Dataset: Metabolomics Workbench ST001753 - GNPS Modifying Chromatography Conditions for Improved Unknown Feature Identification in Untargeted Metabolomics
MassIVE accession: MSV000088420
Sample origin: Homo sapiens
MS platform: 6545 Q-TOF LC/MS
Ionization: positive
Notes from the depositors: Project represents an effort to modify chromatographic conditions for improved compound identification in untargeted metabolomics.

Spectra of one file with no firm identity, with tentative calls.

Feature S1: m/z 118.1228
FAINT [0-10%]	46.0659 [C2H8N+]; 72.9358; 76.9321; 67.9352; 91.0485; 55.9348; 71.9293; 74.0606; 100.0742; 73.0869; 90.0907; 70.0647
MODERATE [10-30%]	118.1221 [precursor]; 74.0969 [C4H12N+]
INTENSE [30-100%]	59.0735; 58.0655 [C3H8N+]; 44.0502 [C2H6N+]; 72.0813 [C4H10N+]; 100.1121 [C6H14N+]; 45.0341 [C2H5O+]
What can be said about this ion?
[M+H]+ of C6H15NO, probably N,N-Diethylethanolamine, CCN(CC)CCO. Class: Organonitrogen compounds. Confidence 0.80.
Chance of each structure for C6H15NO [M+H]+: 0.80 N,N-Diethylethanolamine, CCN(CC)CCO; 0.20 something else

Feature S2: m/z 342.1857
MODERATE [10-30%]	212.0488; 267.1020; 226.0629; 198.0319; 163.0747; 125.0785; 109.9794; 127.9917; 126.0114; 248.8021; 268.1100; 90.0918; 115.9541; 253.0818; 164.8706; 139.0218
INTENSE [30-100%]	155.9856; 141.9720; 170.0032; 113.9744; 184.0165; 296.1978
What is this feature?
Likely iron adduct ion: FeC18H33NNa+. Confidence 0.76.

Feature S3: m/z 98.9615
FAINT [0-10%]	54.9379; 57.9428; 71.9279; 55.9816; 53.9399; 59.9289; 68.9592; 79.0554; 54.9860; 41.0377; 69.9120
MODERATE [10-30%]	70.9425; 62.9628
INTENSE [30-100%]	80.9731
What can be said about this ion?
Likely inorganic or metal-containing ion. Confidence 0.80.

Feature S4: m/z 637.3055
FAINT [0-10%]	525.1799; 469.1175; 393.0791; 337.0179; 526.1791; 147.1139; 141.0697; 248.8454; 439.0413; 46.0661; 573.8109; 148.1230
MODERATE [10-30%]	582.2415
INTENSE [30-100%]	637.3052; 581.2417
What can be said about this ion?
Formula candidates: C29H49O15+ (score 0.39, explains 56%). Neutral losses: C4H8 to 581.2417.

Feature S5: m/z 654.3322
FAINT [0-10%]	582.2405; 525.1806 [C25H35O8P2+]; 184.0697; 637.1837; 637.2177; 147.1169; 545.4002; 255.0826
MODERATE [10-30%]	581.2440 [C29H43O8P2+]; 638.3070
INTENSE [30-100%]	637.3041 [C33H51O8P2+]
What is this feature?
Tentative composition C33H54NO8P2+. This spectrum alone may not be enough to confirm it. Confidence 0.60.

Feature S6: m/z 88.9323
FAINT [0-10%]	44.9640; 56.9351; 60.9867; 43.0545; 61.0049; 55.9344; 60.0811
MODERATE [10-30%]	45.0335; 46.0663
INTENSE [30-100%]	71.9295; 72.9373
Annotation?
Likely inorganic or metal-containing ion. Confidence 0.80.

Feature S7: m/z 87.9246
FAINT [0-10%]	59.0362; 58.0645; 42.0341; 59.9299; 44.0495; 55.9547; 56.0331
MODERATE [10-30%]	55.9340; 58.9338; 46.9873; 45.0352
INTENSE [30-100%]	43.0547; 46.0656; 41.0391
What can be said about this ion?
Not annotated.

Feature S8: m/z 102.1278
FAINT [0-10%]	74.0598; 41.0393 [C3H5+]; 45.0468; 57.0692 [C4H9+]; 72.9357; 57.9348; 83.9291; 58.0314; 55.9345
MODERATE [10-30%]	73.9369; 72.0803 [C4H10N+]; 45.0338; 44.0502 [C2H6N+]; 46.0292
INTENSE [30-100%]	58.0658 [C3H8N+]; 102.1284 [precursor]; 46.0655 [C2H8N+]; 74.0973 [C4H12N+]
What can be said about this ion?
[M+H]+ of C6H15N, probably Triethylamine, CCN(CC)CC. Class: Organonitrogen compounds. Confidence 0.79.
Chance of each structure for C6H15N [M+H]+: 0.79 Triethylamine, CCN(CC)CC; 0.21 something else

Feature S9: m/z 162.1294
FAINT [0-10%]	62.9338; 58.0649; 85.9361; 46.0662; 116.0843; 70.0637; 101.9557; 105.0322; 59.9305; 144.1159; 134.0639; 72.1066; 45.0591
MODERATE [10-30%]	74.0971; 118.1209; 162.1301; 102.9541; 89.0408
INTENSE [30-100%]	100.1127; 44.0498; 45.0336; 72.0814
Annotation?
By mass alone: 58.0649 C3H8N+, 44.0498 C2H6N+.

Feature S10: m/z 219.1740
FAINT [0-10%]	89.0593; 81.0696 [C6H9+]; 144.9092; 115.0497; 84.9955; 201.0144; 84.9567; 159.8534; 133.1029; 177.1249; 83.0837; 161.1321 [C12H17+]; 172.8653; 145.0986
MODERATE [10-30%]	203.1421 [C14H19O+]; 170.9177; 93.0705 [C7H9+]; 163.1092; 189.1269 [C13H17O+]; 128.8700
INTENSE [30-100%]	219.1737 [precursor]; 57.0703 [C4H9+]
What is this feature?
C15H23O+; most likely C15H22O as [M+H]+. No structure assigned. Confidence 0.83.

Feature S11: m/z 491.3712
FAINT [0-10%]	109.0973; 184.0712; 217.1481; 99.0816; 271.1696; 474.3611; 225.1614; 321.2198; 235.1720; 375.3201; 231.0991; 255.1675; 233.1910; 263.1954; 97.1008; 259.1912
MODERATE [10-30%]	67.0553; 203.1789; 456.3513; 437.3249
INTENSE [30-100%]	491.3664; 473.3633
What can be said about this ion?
By mass alone: 97.1008 C7H13+.

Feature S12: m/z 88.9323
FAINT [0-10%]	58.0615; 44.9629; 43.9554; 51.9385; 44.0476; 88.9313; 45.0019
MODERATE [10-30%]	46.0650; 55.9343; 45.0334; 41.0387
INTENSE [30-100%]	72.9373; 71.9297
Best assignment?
Likely inorganic or metal-containing ion. Confidence 0.80.

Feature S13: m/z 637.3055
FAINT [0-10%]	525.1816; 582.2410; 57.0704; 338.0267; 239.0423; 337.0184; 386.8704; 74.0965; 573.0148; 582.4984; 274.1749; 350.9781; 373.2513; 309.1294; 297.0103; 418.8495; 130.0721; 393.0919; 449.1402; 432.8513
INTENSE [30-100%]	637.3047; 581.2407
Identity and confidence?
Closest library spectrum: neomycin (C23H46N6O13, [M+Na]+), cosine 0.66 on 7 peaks; too weak to name it. Neutral losses: C4H8 to 581.2407. By mass alone: 57.0704 C4H9+.

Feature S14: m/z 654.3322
FAINT [0-10%]	60.0813; 582.2420; 525.1812; 90.9772; 106.9857; 531.0678; 549.0051; 393.0833; 585.7650; 410.7548; 300.8341; 638.1110; 444.1106
MODERATE [10-30%]	638.3076; 581.2405 [C29H43O8P2+]
INTENSE [30-100%]	637.3039 [C33H51O8P2+]
Annotation?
Tentative composition C33H54NO8P2+. This spectrum alone may not be enough to confirm it. Confidence 0.68.
Chance of each structure for C33H50O8P2 [M+NH4]+: 0.34 CC(C)(C)c1ccc(OP2(=O)OCC3(CO2)COP(=O)(Oc2ccc(C(C)(C)C)cc2C(C)(C)C)OC3)c(C(C)(C)C)c1; 0.66 something else

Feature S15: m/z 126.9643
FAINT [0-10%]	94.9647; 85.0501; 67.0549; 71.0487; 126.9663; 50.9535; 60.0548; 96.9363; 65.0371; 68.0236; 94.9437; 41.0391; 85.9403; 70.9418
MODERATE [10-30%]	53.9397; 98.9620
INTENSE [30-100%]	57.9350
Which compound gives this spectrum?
Likely inorganic or metal-containing ion. Confidence 0.80.

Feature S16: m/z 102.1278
FAINT [0-10%]	52.9405; 73.0864; 57.0681; 58.0346; 41.0379 [C3H5+]; 72.9354; 74.9372; 43.0537 [C3H7+]; 55.9630; 56.9343; 44.0726
MODERATE [10-30%]	44.0499 [C2H6N+]; 72.0798 [C4H10N+]; 46.0289; 45.0336
INTENSE [30-100%]	102.1284 [precursor]; 74.0958 [C4H12N+]; 58.0654 [C3H8N+]; 46.0649 [C2H8N+]; 73.9352
What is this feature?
[M+H]+ of C6H15N, probably Triethylamine, CCN(CC)CC. Class: Organonitrogen compounds. Confidence 0.79.
Chance of each structure for C6H15N [M+H]+: 0.79 Triethylamine, CCN(CC)CC; 0.21 something else

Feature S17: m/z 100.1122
FAINT [0-10%]	71.0482; 69.0321; 83.0840; 43.0168; 82.0290; 70.0661; 67.9345; 86.0609; 56.0502; 72.0447; 58.9595
MODERATE [10-30%]	72.9364; 42.0335 [C2H4N+]; 71.9521; 41.0387 [C3H5+]
INTENSE [30-100%]	44.0499 [C2H6N+]; 58.0291; 71.9296; 100.1115 [precursor]; 55.0544 [C4H7+]; 72.0812 [C4H10N+]; 55.9347
Annotation?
Tentative composition C6H14N+. This spectrum alone may not be enough to confirm it. Confidence 0.84.
Chance of each structure for C6H13N [M+H]+: 0.09 CC1CCCCN1; 0.05 Cyclohexylamine, NC1CCCCC1; 0.86 something else

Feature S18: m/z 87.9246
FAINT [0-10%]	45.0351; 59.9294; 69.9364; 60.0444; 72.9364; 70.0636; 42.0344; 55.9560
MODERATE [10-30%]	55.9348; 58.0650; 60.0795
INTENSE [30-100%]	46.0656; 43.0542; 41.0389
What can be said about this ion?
Not annotated.

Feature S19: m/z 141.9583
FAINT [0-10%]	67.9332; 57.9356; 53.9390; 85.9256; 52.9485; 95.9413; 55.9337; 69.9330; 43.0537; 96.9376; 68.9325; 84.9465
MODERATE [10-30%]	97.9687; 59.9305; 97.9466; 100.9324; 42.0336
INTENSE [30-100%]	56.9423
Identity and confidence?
Likely inorganic or metal-containing ion. Confidence 0.80.

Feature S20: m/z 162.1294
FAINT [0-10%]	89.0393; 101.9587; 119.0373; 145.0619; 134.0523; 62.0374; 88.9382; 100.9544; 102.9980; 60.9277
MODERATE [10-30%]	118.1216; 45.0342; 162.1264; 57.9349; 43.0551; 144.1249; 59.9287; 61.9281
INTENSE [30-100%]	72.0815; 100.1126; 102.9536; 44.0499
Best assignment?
By mass alone: 89.0393 C7H5+, 44.0499 C2H6N+, 43.0551 C3H7+.

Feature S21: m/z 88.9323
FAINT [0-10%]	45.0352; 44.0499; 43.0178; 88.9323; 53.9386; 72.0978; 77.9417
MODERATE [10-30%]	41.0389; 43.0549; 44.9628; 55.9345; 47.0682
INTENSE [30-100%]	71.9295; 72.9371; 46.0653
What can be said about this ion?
Likely iron adduct ion: FeHO2+. Confidence 0.97.

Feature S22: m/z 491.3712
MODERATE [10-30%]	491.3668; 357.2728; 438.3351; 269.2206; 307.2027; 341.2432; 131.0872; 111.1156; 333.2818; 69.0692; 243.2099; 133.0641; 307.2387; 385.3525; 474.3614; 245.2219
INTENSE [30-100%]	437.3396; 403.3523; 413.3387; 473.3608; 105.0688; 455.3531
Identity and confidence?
The ion is C30H51O5+.
